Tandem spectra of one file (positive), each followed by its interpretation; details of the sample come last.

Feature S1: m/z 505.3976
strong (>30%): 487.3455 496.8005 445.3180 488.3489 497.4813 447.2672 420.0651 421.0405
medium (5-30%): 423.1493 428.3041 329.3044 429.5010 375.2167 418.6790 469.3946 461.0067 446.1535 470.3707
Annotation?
Ion formula probably C30H53N2O4+. A better scan would help confirm this. Much of the strong signal is not assigned to this ion. Observed at 30.8 min.

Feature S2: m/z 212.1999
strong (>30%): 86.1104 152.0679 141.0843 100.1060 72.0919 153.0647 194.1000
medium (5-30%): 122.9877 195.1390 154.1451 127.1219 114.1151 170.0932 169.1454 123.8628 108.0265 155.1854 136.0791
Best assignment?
Ion formula probably C13H26NO+. A better scan would help confirm this. Much of the strong signal is not assigned to this ion. Observed at 31.0 min.

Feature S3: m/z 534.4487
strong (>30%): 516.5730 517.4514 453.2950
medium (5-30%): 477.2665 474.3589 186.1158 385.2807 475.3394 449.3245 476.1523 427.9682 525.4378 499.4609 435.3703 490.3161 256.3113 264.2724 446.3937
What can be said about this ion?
Ion formula probably C33H60NO4+. Much of the strong signal is not assigned to this ion. Observed at 31.1 min.

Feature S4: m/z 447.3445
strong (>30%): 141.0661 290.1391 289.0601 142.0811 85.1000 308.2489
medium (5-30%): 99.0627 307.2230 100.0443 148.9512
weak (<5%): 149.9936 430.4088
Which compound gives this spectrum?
Ion formula probably C28H47O4+. A better scan would help confirm this. Much of the strong signal is not assigned to this ion. Observed at 31.1 min.

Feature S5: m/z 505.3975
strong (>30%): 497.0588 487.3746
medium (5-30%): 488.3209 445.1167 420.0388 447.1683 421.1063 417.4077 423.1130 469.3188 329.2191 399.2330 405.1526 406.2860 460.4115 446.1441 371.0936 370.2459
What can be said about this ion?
Ion formula probably C30H53N2O4+. A better scan would help confirm this. Much of the strong signal is not assigned to this ion. Observed at 31.1 min.

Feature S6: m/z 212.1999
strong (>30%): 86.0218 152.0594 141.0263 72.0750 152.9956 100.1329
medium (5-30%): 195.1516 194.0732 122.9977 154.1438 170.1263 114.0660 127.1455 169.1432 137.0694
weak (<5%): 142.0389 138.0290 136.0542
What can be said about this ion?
Ion formula probably C13H26NO+. A better scan would help confirm this. Much of the strong signal is not assigned to this ion. Observed at 31.2 min.

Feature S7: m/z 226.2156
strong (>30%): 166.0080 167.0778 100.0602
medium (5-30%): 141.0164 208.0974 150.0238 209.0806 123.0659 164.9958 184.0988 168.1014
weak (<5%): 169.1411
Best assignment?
No confident match or formula. Observed at 31.4 min.

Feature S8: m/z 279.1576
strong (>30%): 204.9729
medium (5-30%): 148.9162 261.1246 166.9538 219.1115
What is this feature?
The ion is C16H23O4+. A better scan would help confirm this. Much of the strong signal is not assigned to this ion. Observed at 31.4 min.

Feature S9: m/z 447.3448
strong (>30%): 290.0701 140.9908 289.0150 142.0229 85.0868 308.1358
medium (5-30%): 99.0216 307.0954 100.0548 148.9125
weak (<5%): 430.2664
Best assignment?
Ion formula probably C28H47O4+. A better scan would help confirm this. Much of the strong signal is not assigned to this ion. Observed at 31.5 min.

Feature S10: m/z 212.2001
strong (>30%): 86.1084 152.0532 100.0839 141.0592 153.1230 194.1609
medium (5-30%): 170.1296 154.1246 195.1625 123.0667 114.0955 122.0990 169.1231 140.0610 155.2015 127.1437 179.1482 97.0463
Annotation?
Ion formula probably C13H26NO+. A better scan would help confirm this. Much of the strong signal is not assigned to this ion. Observed at 31.5 min.

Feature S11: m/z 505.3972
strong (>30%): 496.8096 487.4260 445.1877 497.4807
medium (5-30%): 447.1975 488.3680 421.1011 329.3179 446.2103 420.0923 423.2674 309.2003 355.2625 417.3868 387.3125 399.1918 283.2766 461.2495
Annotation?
Ion formula probably C30H53N2O4+. A better scan would help confirm this. Much of the strong signal is not assigned to this ion. Observed at 31.6 min.

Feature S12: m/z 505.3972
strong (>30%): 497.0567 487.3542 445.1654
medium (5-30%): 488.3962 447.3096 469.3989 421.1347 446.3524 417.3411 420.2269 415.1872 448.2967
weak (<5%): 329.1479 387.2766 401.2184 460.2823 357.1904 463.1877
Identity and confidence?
Ion formula probably C30H53N2O4+. A better scan would help confirm this. Observed at 31.8 min.

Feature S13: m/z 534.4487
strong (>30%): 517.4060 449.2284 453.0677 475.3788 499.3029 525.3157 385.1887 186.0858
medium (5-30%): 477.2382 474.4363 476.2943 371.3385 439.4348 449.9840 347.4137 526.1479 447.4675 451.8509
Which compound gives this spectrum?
Ion formula probably C33H60NO4+. A better scan would help confirm this. Much of the strong signal is not assigned to this ion. Observed at 31.9 min.

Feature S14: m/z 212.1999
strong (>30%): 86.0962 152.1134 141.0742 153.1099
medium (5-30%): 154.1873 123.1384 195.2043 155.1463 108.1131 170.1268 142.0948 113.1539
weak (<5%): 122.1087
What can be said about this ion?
Ion formula probably C13H26NO+. Much of the strong signal is not assigned to this ion. Observed at 31.9 min.

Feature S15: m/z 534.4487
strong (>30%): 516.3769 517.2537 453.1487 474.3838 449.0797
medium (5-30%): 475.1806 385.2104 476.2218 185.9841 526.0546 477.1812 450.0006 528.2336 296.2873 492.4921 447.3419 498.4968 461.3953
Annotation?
Ion formula probably C33H60NO4+. A better scan would help confirm this. Much of the strong signal is not assigned to this ion. Observed at 32.0 min.

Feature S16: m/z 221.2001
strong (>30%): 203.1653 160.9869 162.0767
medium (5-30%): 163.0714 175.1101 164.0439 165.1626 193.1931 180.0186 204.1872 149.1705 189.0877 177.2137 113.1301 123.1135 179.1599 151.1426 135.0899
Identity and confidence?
Ion formula probably C14H25N2+. Much of the strong signal is not assigned to this ion. Observed at 32.1 min.

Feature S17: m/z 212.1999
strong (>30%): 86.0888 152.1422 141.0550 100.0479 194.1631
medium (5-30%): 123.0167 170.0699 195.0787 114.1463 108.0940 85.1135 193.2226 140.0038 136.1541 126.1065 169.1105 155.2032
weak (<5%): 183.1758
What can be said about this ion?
Ion formula probably C13H26NO+. A better scan would help confirm this. Much of the strong signal is not assigned to this ion. Observed at 32.1 min.

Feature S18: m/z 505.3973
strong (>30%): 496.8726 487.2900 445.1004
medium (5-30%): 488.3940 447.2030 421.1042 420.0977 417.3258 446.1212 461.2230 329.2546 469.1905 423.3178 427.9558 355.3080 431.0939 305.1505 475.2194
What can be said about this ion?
Ion formula probably C30H53N2O4+. A better scan would help confirm this. Much of the strong signal is not assigned to this ion. Observed at 32.2 min.

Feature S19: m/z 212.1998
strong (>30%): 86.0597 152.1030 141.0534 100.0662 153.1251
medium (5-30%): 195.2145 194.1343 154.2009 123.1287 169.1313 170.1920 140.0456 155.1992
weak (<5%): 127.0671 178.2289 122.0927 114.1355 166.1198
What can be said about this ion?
Ion formula probably C13H26NO+. Much of the strong signal is not assigned to this ion. Observed at 32.3 min.

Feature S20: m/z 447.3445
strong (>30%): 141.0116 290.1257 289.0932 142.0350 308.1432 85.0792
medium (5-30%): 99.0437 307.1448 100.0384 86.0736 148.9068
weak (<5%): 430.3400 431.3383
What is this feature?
Ion formula probably C28H47O4+. A better scan would help confirm this. Much of the strong signal is not assigned to this ion. Observed at 32.3 min.

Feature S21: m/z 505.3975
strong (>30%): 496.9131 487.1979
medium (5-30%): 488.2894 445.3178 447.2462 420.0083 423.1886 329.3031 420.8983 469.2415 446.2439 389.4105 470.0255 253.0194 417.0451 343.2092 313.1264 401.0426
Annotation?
Ion formula probably C30H53N2O4+. A better scan would help confirm this. Much of the strong signal is not assigned to this ion. Observed at 32.3 min.

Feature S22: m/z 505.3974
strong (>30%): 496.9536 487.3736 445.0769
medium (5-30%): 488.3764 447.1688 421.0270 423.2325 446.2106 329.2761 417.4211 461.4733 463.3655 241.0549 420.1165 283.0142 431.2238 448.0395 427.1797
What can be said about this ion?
Ion formula probably C30H53N2O4+. A better scan would help confirm this. Much of the strong signal is not assigned to this ion. Observed at 32.7 min.

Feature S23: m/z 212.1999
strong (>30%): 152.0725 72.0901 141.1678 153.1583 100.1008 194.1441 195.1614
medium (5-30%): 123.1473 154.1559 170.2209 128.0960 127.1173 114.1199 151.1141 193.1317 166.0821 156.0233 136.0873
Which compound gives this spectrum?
Ion formula probably C13H26NO+. A better scan would help confirm this. Much of the strong signal is not assigned to this ion. Observed at 32.7 min.

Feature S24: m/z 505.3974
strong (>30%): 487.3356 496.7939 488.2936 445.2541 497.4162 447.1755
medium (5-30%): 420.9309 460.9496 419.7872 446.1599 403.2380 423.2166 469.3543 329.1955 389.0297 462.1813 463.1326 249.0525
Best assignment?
Ion formula probably C30H53N2O4+. A better scan would help confirm this. Much of the strong signal is not assigned to this ion. Observed at 32.8 min.

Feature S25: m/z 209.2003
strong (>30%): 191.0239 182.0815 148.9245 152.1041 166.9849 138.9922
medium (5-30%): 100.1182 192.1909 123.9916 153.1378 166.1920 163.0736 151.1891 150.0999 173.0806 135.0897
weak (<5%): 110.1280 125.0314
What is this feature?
Mass differences fit C4H8 to 153.1378. Fragments with one fitting formula: 153.1378 C9H17N2+. Observed at 32.8 min.

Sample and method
Instrument: LTQ Velos ETD
Sample: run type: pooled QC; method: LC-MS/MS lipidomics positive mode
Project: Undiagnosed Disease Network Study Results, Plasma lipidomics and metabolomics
